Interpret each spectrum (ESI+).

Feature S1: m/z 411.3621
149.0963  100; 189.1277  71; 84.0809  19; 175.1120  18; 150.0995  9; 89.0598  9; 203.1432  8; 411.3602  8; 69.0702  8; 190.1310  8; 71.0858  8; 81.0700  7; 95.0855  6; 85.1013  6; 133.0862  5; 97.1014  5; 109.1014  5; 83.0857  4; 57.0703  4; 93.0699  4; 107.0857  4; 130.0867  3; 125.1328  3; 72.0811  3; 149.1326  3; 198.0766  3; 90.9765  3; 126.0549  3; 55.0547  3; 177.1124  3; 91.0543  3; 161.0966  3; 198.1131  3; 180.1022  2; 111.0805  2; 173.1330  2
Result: Fragments with one fitting formula: 149.0963 C10H13O+, 133.0862 C6H13O3+, 95.0855 C7H11+, 89.0598 C4H9O2+, 85.1013 C6H13+, 84.0809 C5H10N+, 81.0700 C6H9+, 71.0858 C5H11+, 69.0702 C5H9+. Often a marker: 84.0809 (lysine or pipecolate immonium); isomers are possible. tR 5.3 min.

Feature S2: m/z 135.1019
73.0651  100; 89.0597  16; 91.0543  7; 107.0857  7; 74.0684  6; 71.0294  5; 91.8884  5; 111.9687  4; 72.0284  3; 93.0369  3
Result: Likely 2-(2-Ethoxyethoxy)ethanol, CCOCCOCCO (C6H14O3, [M+H]+). This scan alone may not settle the call. tR 5.3 min.
Structure candidates for C6H14O3 [M+H]+, most likely first: 78% 2-(2-Ethoxyethoxy)ethanol, CCOCCOCCO; 22% other
Annotated peaks: 73.0651 C4H9O+ (C2H6O2 lost); 89.0597 C4H9O2+ (C2H6O lost)

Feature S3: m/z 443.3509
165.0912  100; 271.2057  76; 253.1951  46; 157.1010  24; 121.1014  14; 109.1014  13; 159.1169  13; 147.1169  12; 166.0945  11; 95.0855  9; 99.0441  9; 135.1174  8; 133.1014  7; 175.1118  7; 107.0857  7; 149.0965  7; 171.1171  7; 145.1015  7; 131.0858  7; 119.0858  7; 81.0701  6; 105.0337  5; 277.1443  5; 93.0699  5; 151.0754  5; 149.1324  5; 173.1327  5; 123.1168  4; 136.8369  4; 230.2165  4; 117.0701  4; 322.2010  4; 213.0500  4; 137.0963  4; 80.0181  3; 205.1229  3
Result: Best ion formula, uncertain: C29H47O3+. tR 5.3 min.
Structure candidates, most likely first: 15% CCCCCCCCCC(=O)OC1CCC2(C)C(=CCC3C4CCC(=O)C4(C)CCC32)C1 as [M+H]+; 5% 7-Oxocholesteryl acetate, CC(=O)OC1CCC2(C)C(=CC(=O)C3C2CCC2(C)C(C(C)CCCC(C)C)CCC32)C1 as [M+H]+; 4% 13'-carboxy-alpha-tocopherol, Cc1c(C)c2c(c(C)c1O)CCC(C)(CCCC(C)CCCC(C)CCCC(C)C(=O)O)O2 as [M+H-H2O]+; 3% Testosterone decanoate, CCCCCCCCCC(=O)OC1CCC2C3CCC4=CC(=O)CCC4(C)C3CCC12C as [M+H]+; 3% CCOC1CCC2(C)C(=CCC3C2CCC2(C)C3CC3OC4(CCC(C)CO4)C(C)C32)C1 as [M+H]+; 70% other
Annotated peaks: 81.0701 C6H9+; 93.0699 C7H9+; 95.0855 C7H11+; 99.0441 C5H7O2+; 105.0337 C7H5O+; 107.0857 C8H11+; 109.1014 C8H13+; 119.0858 C9H11+; 121.1014 C9H13+; 123.1168 C9H15+; 131.0858 C10H11+; 133.1014 C10H13+; 135.1174 C10H15+; 145.1015 C11H13+; 147.1169 C11H15+; 149.0965 C10H13O+; 149.1324 C11H17+; 151.0754 C9H11O2+; 157.1010 C12H13+; 159.1169 C12H15+; 165.0912 C10H13O2+; 171.1171 C13H15+; 173.1327 C13H17+; 175.1118 C12H15O+; 253.1951 C19H25+ (C10H22O3 lost); 271.2057 C19H27O+ (C10H20O2 lost)

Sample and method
Sample origin: Homo sapiens
MS platform: Q Exactive
Study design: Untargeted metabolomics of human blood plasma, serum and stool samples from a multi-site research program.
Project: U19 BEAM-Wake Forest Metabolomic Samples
Keywords: Serum, Plasma, Fecal
